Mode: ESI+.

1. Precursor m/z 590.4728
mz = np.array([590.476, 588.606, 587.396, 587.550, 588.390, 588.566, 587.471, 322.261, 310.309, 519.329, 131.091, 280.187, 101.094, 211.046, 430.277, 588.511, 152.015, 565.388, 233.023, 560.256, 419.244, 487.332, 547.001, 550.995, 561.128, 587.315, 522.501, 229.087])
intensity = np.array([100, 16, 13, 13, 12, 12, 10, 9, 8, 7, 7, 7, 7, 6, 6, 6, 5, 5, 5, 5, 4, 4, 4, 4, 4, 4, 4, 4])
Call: Best ion formula, uncertain: C34H65NNaO5+. Another ion of the same compound would help confirm this. Elutes at 9.7 min.

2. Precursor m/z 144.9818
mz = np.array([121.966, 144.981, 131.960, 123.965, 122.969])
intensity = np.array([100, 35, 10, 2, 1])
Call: Likely inorganic or metal-containing ion. (p = 0.80). Elutes at 9.8 min.

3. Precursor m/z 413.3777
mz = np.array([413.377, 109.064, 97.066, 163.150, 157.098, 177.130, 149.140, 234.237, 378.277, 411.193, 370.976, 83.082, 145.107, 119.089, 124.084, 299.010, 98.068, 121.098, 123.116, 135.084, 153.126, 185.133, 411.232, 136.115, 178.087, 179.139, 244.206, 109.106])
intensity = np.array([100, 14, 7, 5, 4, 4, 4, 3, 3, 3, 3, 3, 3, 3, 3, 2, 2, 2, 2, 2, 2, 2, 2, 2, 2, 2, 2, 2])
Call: Best ion formula, uncertain: C29H49O+. Elutes at 9.9 min.

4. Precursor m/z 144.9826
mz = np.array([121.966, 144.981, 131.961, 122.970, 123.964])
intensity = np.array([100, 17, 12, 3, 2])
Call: Likely inorganic or metal-containing ion. (p = 0.80). Elutes at 9.9 min.

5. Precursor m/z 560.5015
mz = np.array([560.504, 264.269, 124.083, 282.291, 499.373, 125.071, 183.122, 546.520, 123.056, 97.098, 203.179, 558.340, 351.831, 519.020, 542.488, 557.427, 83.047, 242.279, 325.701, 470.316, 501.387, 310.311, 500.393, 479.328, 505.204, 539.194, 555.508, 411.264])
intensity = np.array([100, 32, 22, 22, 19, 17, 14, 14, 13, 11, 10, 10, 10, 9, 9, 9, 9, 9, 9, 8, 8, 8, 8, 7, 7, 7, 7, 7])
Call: Ion formula C36H66NO3+; adduct and structure open. A better scan would help confirm this. Elutes at 9.9 min.

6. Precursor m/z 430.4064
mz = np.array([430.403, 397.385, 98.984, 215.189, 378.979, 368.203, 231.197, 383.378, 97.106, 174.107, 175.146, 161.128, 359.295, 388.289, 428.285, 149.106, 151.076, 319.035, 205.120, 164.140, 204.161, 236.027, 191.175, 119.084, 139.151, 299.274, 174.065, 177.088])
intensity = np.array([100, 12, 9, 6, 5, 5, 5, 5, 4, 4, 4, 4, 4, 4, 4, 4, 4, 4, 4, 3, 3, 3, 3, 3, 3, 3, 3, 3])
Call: Best ion formula, uncertain: C29H52NO+. A better scan would help confirm this. Elutes at 9.9 min.

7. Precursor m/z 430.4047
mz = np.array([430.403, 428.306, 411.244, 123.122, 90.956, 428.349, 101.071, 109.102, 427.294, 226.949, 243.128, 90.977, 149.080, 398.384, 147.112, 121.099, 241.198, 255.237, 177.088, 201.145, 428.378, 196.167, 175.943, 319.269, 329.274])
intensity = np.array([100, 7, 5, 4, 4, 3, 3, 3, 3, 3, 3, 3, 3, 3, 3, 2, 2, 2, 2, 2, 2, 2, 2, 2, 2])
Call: Best ion formula, uncertain: C29H52NO+. A better scan would help confirm this. Elutes at 9.9 min.

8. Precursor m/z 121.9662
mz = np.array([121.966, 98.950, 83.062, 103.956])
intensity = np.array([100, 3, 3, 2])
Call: Likely inorganic or metal-containing ion. A better scan would help confirm this. (p = 0.68). Elutes at 10.1 min.

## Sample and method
Species: Homo sapiens
MS platform: maXis
Study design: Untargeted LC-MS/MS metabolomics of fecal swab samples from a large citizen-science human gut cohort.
Clinical group: unhealthy (not otherwise specified)
Material: feces
Extract: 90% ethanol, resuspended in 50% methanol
Project: AmericanGut3K dataset
